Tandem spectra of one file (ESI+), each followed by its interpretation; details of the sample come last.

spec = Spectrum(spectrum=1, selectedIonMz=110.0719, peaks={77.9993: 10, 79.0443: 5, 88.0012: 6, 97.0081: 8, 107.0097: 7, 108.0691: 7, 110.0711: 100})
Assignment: The ion is C5H8N3+. This scan alone may not settle the call. It comes off at 593 s.

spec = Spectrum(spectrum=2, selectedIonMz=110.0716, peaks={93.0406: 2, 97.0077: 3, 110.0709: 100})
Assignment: The ion is C5H8N3+. This scan alone may not settle the call. It comes off at 594 s.

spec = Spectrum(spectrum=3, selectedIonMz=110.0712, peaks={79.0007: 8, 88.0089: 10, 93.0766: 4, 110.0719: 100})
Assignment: Ion C5H8N3+, likely [M+H]+ of C5H7N3; structure open. It comes off at 596 s.

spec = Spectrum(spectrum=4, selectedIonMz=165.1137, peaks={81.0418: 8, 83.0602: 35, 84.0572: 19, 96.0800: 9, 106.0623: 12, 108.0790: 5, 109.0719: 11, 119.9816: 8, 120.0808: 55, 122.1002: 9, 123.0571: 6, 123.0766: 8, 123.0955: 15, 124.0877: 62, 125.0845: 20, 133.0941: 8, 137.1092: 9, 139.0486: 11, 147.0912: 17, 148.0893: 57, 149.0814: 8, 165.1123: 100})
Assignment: The ion is C8H13N4+. This scan alone may not settle the call. It comes off at 597 s.

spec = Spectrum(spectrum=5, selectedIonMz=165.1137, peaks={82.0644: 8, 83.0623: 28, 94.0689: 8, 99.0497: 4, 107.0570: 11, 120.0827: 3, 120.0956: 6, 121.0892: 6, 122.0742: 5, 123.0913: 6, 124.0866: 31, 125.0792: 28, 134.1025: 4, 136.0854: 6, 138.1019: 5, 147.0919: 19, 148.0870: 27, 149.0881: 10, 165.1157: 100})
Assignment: The ion at 83.0623 would be the monomer if this is a proton-bound dimer. Mass differences fit NH3 to 148.0870, HCN to 138.1019. Fragments with one fitting formula: 123.0913 C7H11N2+, 82.0644 C5H8N+. No formula scored well. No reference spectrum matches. It comes off at 600 s.

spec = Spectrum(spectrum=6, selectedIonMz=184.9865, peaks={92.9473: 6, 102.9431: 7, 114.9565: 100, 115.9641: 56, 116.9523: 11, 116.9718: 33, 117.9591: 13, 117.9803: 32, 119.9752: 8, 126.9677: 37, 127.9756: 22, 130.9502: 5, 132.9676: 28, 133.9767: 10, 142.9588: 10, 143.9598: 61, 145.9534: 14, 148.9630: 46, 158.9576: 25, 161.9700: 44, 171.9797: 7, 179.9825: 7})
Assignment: Reads as inorganic or metal-containing ion. It comes off at 601 s.

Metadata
Source given for the study: Homo sapiens
Mass spectrometer: maXis
Study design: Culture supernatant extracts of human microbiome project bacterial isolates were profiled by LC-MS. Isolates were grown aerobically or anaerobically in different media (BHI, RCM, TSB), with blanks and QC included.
Medium: brain heart infusion broth
Setting: aerobic
Extract: SPE, 100% methanol elution
Method: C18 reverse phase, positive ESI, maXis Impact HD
Strain: Staphylococcus epidermidis NIHLM067
Material: culture supernatant
Dataset: HMP cultures full set
